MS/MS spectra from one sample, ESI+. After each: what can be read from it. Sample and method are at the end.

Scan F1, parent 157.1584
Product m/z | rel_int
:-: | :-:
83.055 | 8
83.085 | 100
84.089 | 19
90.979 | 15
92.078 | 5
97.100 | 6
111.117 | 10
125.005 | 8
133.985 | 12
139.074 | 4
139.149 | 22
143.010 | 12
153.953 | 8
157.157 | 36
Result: [M+H]+ of C10H20O; a weak lead is Menthol(-), CC1CCC(C(C)C)C(O)C1 or something close to it. This scan alone may not settle the call. Retention time: 5.7 min.
Peak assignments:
- 83.085 C6H11+ loss of C4H10O
- 97.100 C7H13+ loss of C3H8O
- 111.117 C8H15+ loss of C2H6O
- 157.157 C10H21O+ precursor
Ranked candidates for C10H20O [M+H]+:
- Menthol(-), CC1CCC(C(C)C)C(O)C1 0.39
- Carvomenthol, CC(C)C1CCC(C)C(O)C1 0.15
- 3-[(3R)-3-methylcyclopentyl]butan-2-ol, CC1CCC(C(C)C(C)O)C1 0.03
- not listed 0.43

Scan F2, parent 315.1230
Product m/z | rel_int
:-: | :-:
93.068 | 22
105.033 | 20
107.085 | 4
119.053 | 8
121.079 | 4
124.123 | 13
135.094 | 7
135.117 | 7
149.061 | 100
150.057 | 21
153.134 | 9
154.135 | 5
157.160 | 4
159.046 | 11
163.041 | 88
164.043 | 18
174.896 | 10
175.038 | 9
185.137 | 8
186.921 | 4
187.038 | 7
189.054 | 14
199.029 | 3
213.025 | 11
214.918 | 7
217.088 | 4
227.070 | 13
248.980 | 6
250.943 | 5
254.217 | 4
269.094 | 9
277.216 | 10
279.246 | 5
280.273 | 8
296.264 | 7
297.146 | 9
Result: Ion formula probably C18H19O5+. Retention time: 5.7 min.

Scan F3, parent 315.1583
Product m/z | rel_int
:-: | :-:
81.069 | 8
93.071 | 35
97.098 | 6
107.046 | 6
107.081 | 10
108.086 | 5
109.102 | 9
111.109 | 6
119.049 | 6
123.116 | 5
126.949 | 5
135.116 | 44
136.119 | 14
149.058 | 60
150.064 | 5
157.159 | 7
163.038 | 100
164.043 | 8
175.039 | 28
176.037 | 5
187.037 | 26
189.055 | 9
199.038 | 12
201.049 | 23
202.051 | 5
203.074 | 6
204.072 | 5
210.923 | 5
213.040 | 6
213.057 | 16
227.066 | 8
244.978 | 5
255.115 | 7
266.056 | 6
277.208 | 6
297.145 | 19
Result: The ion is C19H23O4+. This scan alone may not settle the call. Retention time: 5.8 min.

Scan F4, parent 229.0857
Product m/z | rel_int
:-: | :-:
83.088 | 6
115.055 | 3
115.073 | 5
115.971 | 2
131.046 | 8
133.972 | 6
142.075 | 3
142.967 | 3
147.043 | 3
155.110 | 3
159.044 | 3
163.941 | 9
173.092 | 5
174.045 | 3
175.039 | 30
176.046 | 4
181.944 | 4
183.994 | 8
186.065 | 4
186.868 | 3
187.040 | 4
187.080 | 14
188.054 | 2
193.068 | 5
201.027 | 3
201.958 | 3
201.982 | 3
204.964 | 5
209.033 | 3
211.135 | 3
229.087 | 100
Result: Ion formula probably C14H13O3+. Retention time: 5.8 min.

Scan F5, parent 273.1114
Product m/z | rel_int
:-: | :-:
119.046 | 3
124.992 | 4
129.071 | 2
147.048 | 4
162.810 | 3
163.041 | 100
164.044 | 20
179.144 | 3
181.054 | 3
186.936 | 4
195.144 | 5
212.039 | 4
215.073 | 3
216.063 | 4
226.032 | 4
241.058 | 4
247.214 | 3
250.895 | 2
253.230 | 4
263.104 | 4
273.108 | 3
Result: Ion formula probably C16H17O4+. This scan alone may not settle the call. Much of the strong signal is not assigned to this ion. Retention time: 6.0 min.

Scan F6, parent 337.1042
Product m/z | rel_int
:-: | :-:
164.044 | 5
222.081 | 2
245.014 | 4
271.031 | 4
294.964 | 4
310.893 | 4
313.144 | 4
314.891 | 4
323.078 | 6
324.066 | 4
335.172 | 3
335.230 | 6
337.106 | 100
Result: Ion formula probably C18H18NaO5+. Another ion of the same compound would help confirm this. Retention time: 6.0 min.

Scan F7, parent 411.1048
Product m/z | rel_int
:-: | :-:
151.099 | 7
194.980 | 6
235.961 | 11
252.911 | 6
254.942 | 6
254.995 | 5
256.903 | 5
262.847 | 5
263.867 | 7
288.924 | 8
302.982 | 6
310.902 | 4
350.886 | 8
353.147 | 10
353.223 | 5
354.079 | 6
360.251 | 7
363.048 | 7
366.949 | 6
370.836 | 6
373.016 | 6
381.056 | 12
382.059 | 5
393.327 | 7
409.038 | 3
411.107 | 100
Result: Ion formula probably C20H20NaO8+. Retention time: 6.0 min.

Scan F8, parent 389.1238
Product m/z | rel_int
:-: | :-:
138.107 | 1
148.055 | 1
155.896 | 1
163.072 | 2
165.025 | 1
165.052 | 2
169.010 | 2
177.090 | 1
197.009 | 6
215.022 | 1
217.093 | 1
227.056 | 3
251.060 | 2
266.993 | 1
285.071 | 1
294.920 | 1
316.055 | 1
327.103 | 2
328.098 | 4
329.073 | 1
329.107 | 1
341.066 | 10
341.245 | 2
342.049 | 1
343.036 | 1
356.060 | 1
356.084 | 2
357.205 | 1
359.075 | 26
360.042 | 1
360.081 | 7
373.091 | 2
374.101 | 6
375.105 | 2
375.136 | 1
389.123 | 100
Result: Ion C20H21O8+, likely [M+H]+ of C20H20O8; structure open. This scan alone may not settle the call. Retention time: 6.0 min.
Peak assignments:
- 177.090 C11H13O2+
- 197.009 C8H5O6+
- 341.066 C18H13O7+ loss of C2H8O
- 359.075 C18H15O8+ loss of C2H6
- 373.091 C19H17O8+ loss of CH4
- 389.123 C20H21O8+ precursor
Ranked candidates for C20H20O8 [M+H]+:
- 5-Demethylnobiletin, COc1ccc(-c2cc(=O)c3c(O)c(OC)c(OC)c(OC)c3o2)cc1OC 0.09
- UNII-8YB4C23QVN, COc1ccc(-c2cc(=O)c3c(OC)c(OC)c(O)c(OC)c3o2)cc1OC 0.08
- not listed 0.83

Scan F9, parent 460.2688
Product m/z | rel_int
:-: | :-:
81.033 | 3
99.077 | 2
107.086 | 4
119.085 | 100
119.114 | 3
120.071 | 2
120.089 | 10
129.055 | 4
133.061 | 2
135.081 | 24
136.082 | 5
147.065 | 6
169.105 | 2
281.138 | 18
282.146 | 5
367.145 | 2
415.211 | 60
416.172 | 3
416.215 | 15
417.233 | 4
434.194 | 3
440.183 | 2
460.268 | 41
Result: Losses from the precursor: C2H7N to 415.211. Small ions: 147.065 C6H11O4+, 119.085 C9H11+. Retention time: 6.1 min.

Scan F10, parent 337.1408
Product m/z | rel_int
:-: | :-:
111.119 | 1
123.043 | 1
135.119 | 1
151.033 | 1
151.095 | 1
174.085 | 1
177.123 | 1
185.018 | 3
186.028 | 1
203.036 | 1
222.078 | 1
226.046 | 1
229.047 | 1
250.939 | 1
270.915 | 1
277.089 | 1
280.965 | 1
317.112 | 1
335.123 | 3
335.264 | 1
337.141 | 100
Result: The ion is C19H22NaO4+. Another ion of the same compound would help confirm this. Retention time: 6.2 min.

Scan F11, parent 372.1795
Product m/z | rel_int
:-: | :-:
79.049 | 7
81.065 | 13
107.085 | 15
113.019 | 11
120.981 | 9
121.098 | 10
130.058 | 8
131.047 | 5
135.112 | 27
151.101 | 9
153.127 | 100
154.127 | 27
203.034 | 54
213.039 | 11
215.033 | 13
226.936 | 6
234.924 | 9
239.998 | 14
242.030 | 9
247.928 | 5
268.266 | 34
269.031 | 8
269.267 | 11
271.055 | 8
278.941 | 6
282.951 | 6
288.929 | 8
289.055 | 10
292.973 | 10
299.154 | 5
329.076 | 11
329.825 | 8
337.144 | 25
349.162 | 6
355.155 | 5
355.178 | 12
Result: Ion C21H26NO5+, likely [M+NH4]+ of C21H22O5; structure open. Likely class: Coumarins and derivatives. This scan alone may not settle the call. Retention time: 6.2 min.
Peak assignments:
- 107.085 C8H11+
- 153.127 C10H17O+
- 203.034 C11H7O4+
- 215.033 C12H7O4+
- 355.178 C21H25NO4+•
Ranked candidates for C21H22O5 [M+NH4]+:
- CC(=CCOc1c2occc2cc2ccc(=O)oc12)CCC(=O)C(C)C 0.14
- Epoxybergamottin, CC(=CCOc1c2ccoc2cc2oc(=O)ccc12)CCC1OC1(C)C 0.12
- CC(=CCOc1c2occc2cc2ccc(=O)oc12)CCC1OC1(C)C 0.04
- not listed 0.70

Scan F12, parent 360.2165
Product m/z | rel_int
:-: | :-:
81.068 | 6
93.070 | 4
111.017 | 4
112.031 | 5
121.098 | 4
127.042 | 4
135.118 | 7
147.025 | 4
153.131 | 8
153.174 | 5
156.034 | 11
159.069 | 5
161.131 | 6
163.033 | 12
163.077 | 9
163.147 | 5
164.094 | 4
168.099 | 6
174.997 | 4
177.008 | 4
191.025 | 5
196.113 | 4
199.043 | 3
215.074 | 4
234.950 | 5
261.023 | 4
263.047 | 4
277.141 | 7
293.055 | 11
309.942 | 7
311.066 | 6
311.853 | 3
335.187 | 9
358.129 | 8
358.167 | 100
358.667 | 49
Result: The ion is C21H30NO4+. This scan alone may not settle the call. Much of the strong signal is not assigned to this ion. Retention time: 6.2 min.

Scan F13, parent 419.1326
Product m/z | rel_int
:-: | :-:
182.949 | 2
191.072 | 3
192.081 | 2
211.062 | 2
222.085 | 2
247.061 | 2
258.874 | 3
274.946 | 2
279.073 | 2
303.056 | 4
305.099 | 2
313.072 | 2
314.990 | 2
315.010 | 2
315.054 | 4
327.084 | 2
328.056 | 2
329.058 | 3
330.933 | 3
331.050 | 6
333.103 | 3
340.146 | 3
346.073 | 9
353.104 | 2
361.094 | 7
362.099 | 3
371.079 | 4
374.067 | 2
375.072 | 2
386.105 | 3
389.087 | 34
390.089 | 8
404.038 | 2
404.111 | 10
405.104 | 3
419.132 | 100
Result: The ion is C21H23O9+. This scan alone may not settle the call. Retention time: 6.3 min.

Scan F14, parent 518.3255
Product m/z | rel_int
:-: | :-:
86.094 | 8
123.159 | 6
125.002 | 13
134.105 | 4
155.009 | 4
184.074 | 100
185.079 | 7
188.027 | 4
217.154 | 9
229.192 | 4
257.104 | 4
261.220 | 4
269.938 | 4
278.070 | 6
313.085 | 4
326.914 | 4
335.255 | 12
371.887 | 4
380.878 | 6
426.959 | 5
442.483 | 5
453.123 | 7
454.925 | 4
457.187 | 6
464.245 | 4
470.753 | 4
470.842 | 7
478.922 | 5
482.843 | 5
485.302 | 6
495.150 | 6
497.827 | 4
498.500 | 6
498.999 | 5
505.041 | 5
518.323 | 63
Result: The ion is C26H49NO7P+. This scan alone may not settle the call. Retention time: 6.4 min.

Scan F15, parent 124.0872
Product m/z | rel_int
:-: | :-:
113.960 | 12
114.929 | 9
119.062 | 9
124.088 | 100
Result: Ion formula probably C6H10N3+. This scan alone may not settle the call. Retention time: 6.5 min.

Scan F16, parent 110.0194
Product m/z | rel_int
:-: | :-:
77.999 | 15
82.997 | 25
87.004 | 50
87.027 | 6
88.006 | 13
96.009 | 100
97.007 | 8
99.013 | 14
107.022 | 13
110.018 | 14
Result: Reads as magnesium adduct ion (MgC2H7O2Na+). This scan alone may not settle the call. Retention time: 6.6 min.

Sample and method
Organism or sample type: Citrus sinensis
MS platform: maXis 4G
Preparation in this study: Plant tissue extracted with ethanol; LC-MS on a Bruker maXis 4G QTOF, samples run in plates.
Health: Non-Survivor
Material: Leaf
Genotype: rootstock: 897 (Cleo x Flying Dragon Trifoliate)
Strain: Ruby Red
Hlb disease rating: 1
Title: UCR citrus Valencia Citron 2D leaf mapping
